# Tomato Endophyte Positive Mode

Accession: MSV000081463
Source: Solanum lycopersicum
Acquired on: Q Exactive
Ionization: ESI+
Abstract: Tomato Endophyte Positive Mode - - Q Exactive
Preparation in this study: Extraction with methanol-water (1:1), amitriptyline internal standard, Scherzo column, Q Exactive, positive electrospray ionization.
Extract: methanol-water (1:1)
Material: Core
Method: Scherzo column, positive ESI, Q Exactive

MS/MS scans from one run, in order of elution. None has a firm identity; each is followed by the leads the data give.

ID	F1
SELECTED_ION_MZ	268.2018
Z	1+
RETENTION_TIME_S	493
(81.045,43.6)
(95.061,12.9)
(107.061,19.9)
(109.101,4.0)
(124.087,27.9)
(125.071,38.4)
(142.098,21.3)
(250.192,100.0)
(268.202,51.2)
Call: Tentatively CCCCCCCC(=O)NC(CO)Cc1cnc[nH]1 (C14H25N3O2, [M+H]+). Class: Fatty Acyls. Confidence 0.64.
Fragment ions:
81.045 C4H5N2+
95.061 C5H7N2+
107.061 C6H7N2+
109.101 C8H13+
124.087 C6H10N3+
125.071 C6H9N2O+
142.098 C6H12N3O+
250.192 C14H24N3O+
268.202 C14H26N3O2+ (precursor)
Ranked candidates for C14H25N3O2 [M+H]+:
CCCCCCCC(=O)NC(CO)Cc1cnc[nH]1: 0.64
none of these: 0.36

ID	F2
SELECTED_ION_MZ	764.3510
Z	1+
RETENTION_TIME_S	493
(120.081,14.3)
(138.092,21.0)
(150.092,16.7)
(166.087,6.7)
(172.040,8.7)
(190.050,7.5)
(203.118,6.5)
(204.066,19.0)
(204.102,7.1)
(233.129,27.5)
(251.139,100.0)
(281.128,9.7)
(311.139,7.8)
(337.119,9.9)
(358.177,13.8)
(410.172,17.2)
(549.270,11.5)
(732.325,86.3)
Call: Likely formula C39H49N5O11 ([M+H]+, ion C39H50N5O11+). Confidence 0.73.
Fragment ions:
120.081 C8H10N+
138.092 C8H12NO+
150.092 C9H12NO+
166.087 C9H12NO2+
172.040 C10H6NO2+
190.050 C10H8NO3+
203.118 C12H15N2O+
204.066 C11H10NO3+
204.102 C12H14NO2+
233.129 C13H17N2O2+
251.139 C13H19N2O3+
281.128 C17H17N2O2+
337.119 C19H17N2O4+
358.177 C19H24N3O4+
410.172 C22H24N3O5+
732.325 C38H46N5O10+

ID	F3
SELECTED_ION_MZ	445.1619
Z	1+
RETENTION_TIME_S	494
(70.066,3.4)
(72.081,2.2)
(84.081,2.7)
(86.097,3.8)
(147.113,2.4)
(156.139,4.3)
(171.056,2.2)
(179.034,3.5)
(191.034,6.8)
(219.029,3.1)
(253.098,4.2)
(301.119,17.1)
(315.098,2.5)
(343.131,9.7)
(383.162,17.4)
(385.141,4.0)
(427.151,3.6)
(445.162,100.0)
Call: Ion formula probably C17H30N2NaO8S+. Confidence 0.74.
Fragment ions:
70.066 C4H8N+
72.081 C4H10N+
84.081 C5H10N+
86.097 C5H12N+
147.113 C6H15N2O2+
156.139 C9H18NO+
179.034 C9H7O4+
191.034 C10H7O4+
253.098 C10H18N2NaO2S+
343.131 C13H24N2NaO5S+
383.162 C16H28N2NaO5S+
385.141 C15H26N2NaO6S+
427.151 C17H28N2NaO7S+
445.162 C17H30N2NaO8S+ (precursor)
Ranked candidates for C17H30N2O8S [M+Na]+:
CC(O)(CC(=O)O)CC(=O)SCCNC(=O)CCNC(=O)C(O)C(C)(C)CO (in silico): 0.10
none of these: 0.90

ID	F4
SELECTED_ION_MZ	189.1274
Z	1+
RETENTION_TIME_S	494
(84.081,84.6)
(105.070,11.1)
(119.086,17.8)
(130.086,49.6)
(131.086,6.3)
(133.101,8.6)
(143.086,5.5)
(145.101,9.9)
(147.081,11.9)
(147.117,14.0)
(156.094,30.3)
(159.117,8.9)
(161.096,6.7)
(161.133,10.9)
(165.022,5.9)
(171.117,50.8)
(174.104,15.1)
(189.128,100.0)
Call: Mass differences fit H2O to 171.117, CO to 161.133, C2H2O to 147.117, C3H6 to 147.081. Small ions: 171.117 C13H15+, 161.133 C12H17+, 159.117 C12H15+, 147.117 C11H15+, 145.101 C11H13+, 143.086 C11H11+, 133.101 C10H13+, 131.086 C10H11+, 119.086 C9H11+, 105.070 C8H9+.

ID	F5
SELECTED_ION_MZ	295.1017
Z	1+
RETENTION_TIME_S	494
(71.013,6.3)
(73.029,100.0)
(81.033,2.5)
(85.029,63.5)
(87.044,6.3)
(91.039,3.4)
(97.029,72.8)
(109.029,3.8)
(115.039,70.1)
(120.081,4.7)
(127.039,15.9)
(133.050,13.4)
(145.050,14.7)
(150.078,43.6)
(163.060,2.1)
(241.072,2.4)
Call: Ion formula probably C11H19O9+. Confidence 0.90.
Fragment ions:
71.013 C3H3O2+
73.029 C3H5O2+
85.029 C4H5O2+
87.044 C4H7O2+
97.029 C5H5O2+
115.039 C5H7O3+
127.039 C6H7O3+
133.050 C5H9O4+
145.050 C6H9O4+
Ranked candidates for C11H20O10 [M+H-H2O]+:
Vicianose, OC1COC(OCC2OC(O)C(O)C(O)C2O)C(O)C1O: 0.29
none of these: 0.71

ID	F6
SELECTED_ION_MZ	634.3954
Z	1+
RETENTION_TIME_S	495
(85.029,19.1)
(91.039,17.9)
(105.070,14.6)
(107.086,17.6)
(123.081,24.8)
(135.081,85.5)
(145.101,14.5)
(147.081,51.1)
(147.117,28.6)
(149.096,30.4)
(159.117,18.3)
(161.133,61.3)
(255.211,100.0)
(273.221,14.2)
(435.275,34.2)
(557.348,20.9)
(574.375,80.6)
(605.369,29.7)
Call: Ion formula probably C35H56NO9+. Confidence 0.52.
Fragment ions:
85.029 C4H5O2+
91.039 C3H7O3+
105.070 C8H9+
107.086 C8H11+
123.081 C8H11O+
135.081 C9H11O+
145.101 C11H13+
147.081 C10H11O+
147.117 C11H15+
149.096 C10H13O+
159.117 C12H15+
161.133 C12H17+
255.211 C19H27+
273.221 C19H29O+
435.275 C25H39O6+
557.348 C33H49O7+
574.375 C33H52NO7+
605.369 C34H53O9+

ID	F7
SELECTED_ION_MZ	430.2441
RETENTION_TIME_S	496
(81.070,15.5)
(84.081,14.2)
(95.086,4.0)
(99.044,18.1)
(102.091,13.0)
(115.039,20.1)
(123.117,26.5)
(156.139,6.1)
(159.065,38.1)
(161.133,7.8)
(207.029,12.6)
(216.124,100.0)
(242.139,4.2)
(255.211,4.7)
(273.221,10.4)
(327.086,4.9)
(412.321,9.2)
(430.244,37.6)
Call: [M+H]+ of C21H35NO8, probably COC(=O)CCC(=O)OCCN1C(C)(C)CC(OC(=O)CCC(=O)OC)CC1(C)C. Confidence 0.74.
Fragment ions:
81.070 C6H9+
84.081 C5H10N+ tetrahydropyridinium (piperidine type)
99.044 C5H7O2+
102.091 C5H12NO+
115.039 C5H7O3+
123.117 C9H15+
156.139 C9H18NO+
159.065 C7H11O4+
161.133 C12H17+
207.029 C10H7O5+
216.124 C10H18NO4+
242.139 C12H20NO4+
255.211 C19H27+
273.221 C19H29O+
430.244 C21H36NO8+ (precursor)
Ranked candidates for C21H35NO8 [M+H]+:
COC(=O)CCC(=O)OCCN1C(C)(C)CC(OC(=O)CCC(=O)OC)CC1(C)C: 0.74
none of these: 0.26

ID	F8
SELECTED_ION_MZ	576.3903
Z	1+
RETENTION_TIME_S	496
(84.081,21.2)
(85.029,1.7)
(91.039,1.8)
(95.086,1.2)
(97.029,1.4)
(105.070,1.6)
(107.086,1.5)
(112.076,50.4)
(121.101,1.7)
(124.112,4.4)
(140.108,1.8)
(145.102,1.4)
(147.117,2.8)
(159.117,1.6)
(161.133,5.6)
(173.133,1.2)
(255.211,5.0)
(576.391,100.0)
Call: Ion formula probably C33H54NO7+. Confidence 0.76.
Fragment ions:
84.081 C5H10N+
112.076 C6H10NO+
124.112 C8H14N+
147.117 C11H15+
161.133 C12H17+
255.211 C19H27+
576.391 C33H54NO7+ (precursor)

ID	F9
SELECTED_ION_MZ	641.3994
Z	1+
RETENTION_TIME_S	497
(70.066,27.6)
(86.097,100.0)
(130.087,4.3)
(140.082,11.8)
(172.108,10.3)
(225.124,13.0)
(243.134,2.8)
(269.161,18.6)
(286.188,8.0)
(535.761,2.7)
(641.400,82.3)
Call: Ion formula probably C29H53N8O8+. Confidence 0.66.
Fragment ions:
70.066 C4H8N+
86.097 C5H12N+
130.087 C6H12NO2+
140.082 C6H10N3O+
172.108 C7H14N3O2+
225.124 C11H17N2O3+
286.188 C12H24N5O3+
641.400 C29H53N8O8+ (precursor)

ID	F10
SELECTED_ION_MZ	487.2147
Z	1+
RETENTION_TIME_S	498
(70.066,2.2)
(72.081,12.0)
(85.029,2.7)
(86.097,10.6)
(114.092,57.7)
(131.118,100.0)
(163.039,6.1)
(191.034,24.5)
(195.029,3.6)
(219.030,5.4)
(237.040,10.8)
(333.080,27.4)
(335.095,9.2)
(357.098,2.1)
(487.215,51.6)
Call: Tentative formulas, best first: C18H35N2O13+ 0.19. Small ions: 131.118 C6H15N2O+, 114.092 C6H12NO+, 86.097 C5H12N+, 72.081 C4H10N+.

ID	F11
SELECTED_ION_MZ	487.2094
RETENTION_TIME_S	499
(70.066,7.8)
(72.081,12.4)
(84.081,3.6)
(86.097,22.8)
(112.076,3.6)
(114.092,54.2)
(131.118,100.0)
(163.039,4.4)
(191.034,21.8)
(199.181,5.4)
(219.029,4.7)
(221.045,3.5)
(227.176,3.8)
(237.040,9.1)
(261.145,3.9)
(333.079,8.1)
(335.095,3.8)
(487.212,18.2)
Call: Tentative formulas, best first: C25H31N2O8+ 0.10. Small ions: 131.118 C6H15N2O+, 114.092 C6H12NO+, 86.097 C5H12N+, 72.081 C4H10N+, 70.066 C4H8N+. Commonly read as 86.097 (leucine or isoleucine immonium), though other structures fit.

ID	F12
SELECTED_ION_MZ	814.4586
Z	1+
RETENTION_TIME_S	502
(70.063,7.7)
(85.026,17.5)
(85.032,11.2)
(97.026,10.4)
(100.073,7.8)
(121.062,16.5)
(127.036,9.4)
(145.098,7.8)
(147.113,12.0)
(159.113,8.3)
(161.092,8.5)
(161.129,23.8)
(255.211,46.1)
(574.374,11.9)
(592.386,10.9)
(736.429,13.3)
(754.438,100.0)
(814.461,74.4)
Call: Ion formula probably C41H68NO15+. This ion alone may not settle the call. Confidence 0.57.
Fragment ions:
255.211 C19H27+
574.374 C33H52NO7+
592.386 C33H54NO8+
736.429 C39H62NO12+
754.438 C39H64NO13+
814.461 C41H68NO15+ (precursor)

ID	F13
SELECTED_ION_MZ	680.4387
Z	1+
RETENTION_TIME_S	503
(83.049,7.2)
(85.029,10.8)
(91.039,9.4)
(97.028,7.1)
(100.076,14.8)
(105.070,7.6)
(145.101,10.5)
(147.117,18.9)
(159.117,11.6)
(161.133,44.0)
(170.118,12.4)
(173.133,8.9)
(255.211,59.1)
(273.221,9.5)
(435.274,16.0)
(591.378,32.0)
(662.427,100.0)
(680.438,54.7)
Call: Ion formula probably C37H62NO10+. Confidence 0.53.
Fragment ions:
83.049 C5H7O+
85.029 C4H5O2+
91.039 C3H7O3+
97.028 C5H5O2+
100.076 C5H10NO+
105.070 C8H9+
145.101 C11H13+
147.117 C11H15+
159.117 C12H15+
161.133 C12H17+
170.118 C9H16NO2+
173.133 C13H17+
255.211 C19H27+
273.221 C19H29O+
435.274 C25H39O6+
591.378 C33H53NO8+•
662.427 C37H60NO9+
680.438 C37H62NO10+ (precursor)

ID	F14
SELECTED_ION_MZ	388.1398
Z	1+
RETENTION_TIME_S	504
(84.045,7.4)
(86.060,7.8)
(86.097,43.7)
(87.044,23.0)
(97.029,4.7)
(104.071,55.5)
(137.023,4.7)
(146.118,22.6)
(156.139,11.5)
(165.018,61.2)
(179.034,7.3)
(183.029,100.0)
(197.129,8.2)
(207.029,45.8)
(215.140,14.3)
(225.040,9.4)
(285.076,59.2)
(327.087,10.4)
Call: Tentative formulas, best first: C20H22NO7+ 0.88. Assuming C20H22NO7+: main product ions: 327.087 C18H15O6+, 285.076 C16H13O5+, 225.040 C10H9O6+, 207.029 C10H7O5+, 183.029 C8H7O5+, 179.034 C9H7O4+, 165.018 C8H5O4+, 137.023 C7H5O3+, 104.071 C4H10NO2+, 97.029 C5H5O2+, 87.044 C4H7O2+, 86.097 C5H12N+, 86.060 C4H8NO+, 84.045 C4H6NO+.

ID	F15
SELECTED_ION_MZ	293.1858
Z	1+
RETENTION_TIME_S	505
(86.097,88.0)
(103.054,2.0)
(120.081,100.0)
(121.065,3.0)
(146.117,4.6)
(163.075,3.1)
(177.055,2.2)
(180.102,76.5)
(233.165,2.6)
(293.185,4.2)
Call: [M+H]+ of C16H24N2O3; probably COC(=O)C(Cc1ccccc1)NC(=O)C(N)CC(C)C or a near isomer. Class: Carboxylic acids and derivatives. Confidence 0.70.
Fragment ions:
86.097 C5H12N+
120.081 C8H10N+
146.117 C7H16NO2+
180.102 C10H14NO2+
293.185 C16H25N2O3+ (precursor)
Ranked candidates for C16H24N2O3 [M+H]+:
COC(=O)C(Cc1ccccc1)NC(=O)C(N)CC(C)C: 0.70
none of these: 0.30

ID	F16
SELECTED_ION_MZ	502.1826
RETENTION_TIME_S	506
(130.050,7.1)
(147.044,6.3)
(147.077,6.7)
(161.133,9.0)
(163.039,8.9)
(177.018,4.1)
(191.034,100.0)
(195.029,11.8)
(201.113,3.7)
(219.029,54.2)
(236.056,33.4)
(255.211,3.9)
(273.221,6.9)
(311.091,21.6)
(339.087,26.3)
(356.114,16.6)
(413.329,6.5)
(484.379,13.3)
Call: Tentative formulas, best first: C24H28N3O9+ 0.26. Small ions: 161.133 C12H17+, 147.077 C5H11N2O3+, 130.050 C5H8NO3+.

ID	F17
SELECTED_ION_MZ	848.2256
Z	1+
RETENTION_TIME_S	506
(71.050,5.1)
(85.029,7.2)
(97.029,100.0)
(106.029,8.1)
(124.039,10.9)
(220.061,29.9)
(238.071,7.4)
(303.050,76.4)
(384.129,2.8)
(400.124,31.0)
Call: Ion formula probably C38H42NO21+. Confidence 0.83.
Fragment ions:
71.050 C4H7O+
85.029 C4H5O2+
97.029 C5H5O2+
106.029 C6H4NO+
124.039 C6H6NO2+
220.061 C11H10NO4+
238.071 C11H12NO5+
303.050 C15H11O7+
400.124 C17H22NO10+

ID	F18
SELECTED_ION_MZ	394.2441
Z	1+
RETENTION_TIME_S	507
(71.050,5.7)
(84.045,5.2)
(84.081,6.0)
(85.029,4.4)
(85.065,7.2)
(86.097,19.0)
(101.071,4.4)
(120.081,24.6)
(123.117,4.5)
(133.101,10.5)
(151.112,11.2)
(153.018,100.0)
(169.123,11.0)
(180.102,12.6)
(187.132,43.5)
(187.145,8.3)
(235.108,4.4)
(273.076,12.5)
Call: Ion formula probably C18H36NO8+. A better scan would help confirm this. Confidence 0.89.
Fragment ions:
71.050 C4H7O+
85.029 C4H5O2+
85.065 C5H9O+
123.117 C9H15+
133.101 C10H13+
151.112 C10H15O+
153.018 C7H5O4+
169.123 C10H17O2+
180.102 C10H14NO2+

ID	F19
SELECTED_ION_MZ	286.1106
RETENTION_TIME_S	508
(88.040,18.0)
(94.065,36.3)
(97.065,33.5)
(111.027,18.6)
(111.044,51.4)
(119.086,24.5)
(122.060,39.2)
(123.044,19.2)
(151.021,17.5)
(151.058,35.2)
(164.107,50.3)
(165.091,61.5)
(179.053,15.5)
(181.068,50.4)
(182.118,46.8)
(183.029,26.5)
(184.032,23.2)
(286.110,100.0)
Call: Ion formula probably C13H20NO4S+. A better scan would help confirm this. Confidence 0.85.
Fragment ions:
88.040 C3H6NO2+
94.065 C6H8N+
97.065 C6H9O+
111.027 C6H7S+
111.044 C6H7O2+
119.086 C9H11+
122.060 C7H8NO+
123.044 C7H7O2+
151.021 C8H7OS+
151.058 C9H11S+
164.107 C10H14NO+
165.091 C10H13O2+
179.053 C10H11OS+
181.068 C10H13OS+
182.118 C10H16NO2+
286.110 C13H20NO4S+ (precursor)

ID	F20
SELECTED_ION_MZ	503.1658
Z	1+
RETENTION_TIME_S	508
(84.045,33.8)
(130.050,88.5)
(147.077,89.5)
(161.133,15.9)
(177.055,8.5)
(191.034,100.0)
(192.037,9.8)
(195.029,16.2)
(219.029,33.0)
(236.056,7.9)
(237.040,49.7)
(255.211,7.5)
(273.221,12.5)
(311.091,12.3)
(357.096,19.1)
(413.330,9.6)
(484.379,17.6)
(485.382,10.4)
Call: Likely formula C24H26N2O10 ([M+H]+, ion C24H27N2O10+). Confidence 0.90.
Fragment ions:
84.045 C4H6NO+
130.050 C5H8NO3+
147.077 C5H11N2O3+
161.133 C12H17+
177.055 C10H9O3+
191.034 C10H7O4+
195.029 C9H7O5+
219.029 C11H7O5+
236.056 C11H10NO5+
237.040 C11H9O6+
311.091 C18H15O5+
357.096 C19H17O7+

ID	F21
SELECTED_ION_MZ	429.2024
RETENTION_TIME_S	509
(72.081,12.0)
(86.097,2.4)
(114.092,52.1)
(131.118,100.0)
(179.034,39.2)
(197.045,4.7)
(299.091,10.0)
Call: Tentative formulas, best first: C23H29N2O6+ 0.82; C19H30KN6O3+ 0.09. If right, neutral C23H28N2O6, [M+H]+. Assuming C23H29N2O6+: fragments: 299.091 C17H15O5+, 197.045 C9H9O5+, 179.034 C9H7O4+, 131.118 C6H15N2O+, 114.092 C6H12NO+, 72.081 C4H10N+.

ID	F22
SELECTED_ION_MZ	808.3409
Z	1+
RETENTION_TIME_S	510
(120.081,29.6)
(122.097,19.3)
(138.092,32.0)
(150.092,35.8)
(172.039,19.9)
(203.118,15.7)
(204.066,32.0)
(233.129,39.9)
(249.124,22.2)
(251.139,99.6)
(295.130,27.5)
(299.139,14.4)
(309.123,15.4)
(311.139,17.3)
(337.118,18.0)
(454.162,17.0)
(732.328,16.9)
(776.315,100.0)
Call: Ion formula probably C40H50N5O13+. Confidence 0.74.
Fragment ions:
120.081 C8H10N+
122.097 C8H12N+
138.092 C8H12NO+
150.092 C9H12NO+
172.039 C10H6NO2+
203.118 C12H15N2O+
204.066 C11H10NO3+
233.129 C13H17N2O2+
249.124 C13H17N2O3+
251.139 C13H19N2O3+
295.130 C14H19N2O5+
299.139 C17H19N2O3+
309.123 C18H17N2O3+
311.139 C18H19N2O3+
337.118 C19H17N2O4+
454.162 C23H24N3O7+
732.328 C38H46N5O10+
776.315 C39H46N5O12+

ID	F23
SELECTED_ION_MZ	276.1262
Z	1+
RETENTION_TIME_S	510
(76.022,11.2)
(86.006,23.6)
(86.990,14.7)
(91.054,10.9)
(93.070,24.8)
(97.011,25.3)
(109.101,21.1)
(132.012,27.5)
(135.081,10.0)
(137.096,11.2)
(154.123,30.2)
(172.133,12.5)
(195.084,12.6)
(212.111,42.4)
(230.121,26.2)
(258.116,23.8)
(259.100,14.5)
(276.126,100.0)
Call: Tentatively 2-(7-carboxyheptyl)-1,3-thiazolidine-4-carboxylic acid, O=C(O)CCCCCCCC1NC(C(=O)O)CS1 (C12H21NO4S, [M+H]+). Class: Carboxylic acids and derivatives. Confidence 0.68.
Fragment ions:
76.022 C2H6NS+
86.006 C3H4NS+
86.990 C3H3OS+
91.054 C7H7+
93.070 C7H9+
97.011 C5H5S+
109.101 C8H13+
132.012 C4H6NO2S+
135.081 C9H11O+
137.096 C9H13O+
154.123 C9H16NO+
172.133 C9H18NO2+
195.084 C11H15OS+
212.111 C11H18NOS+
230.121 C11H20NO2S+
258.116 C12H20NO3S+
259.100 C12H19O4S+
276.126 C12H22NO4S+ (precursor)
Ranked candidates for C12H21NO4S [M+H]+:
2-(7-carboxyheptyl)-1,3-thiazolidine-4-carboxylic acid, O=C(O)CCCCCCCC1NC(C(=O)O)CS1: 0.68
none of these: 0.32

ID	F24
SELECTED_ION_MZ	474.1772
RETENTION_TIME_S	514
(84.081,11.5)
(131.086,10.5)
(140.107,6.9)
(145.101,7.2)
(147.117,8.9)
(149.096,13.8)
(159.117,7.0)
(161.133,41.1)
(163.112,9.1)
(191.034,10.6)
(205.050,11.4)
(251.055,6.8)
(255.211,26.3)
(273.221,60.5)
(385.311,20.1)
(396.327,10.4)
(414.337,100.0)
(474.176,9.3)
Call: Small ions: 163.112 C11H15O+, 161.133 C12H17+, 159.117 C12H15+, 149.096 C10H13O+, 147.117 C11H15+, 145.101 C11H13+, 140.107 C8H14NO+, 131.086 C10H11+, 84.081 C5H10N+.

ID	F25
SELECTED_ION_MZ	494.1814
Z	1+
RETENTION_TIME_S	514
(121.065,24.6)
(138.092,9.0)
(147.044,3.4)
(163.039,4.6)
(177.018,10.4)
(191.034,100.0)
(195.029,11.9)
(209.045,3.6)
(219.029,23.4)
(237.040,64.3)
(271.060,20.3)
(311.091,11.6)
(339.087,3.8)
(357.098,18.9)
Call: Tentative formulas, best first: C27H28NO8+ 0.84; C19H32N3O10S+ 0.10. Assuming C27H28NO8+: main product ions: 357.098 C19H17O7+, 311.091 C18H15O5+, 271.060 C15H11O5+, 237.040 C11H9O6+, 219.029 C11H7O5+, 195.029 C9H7O5+, 191.034 C10H7O4+, 177.018 C9H5O4+, 163.039 C9H7O3+, 138.092 C8H12NO+, 121.065 C8H9O+.
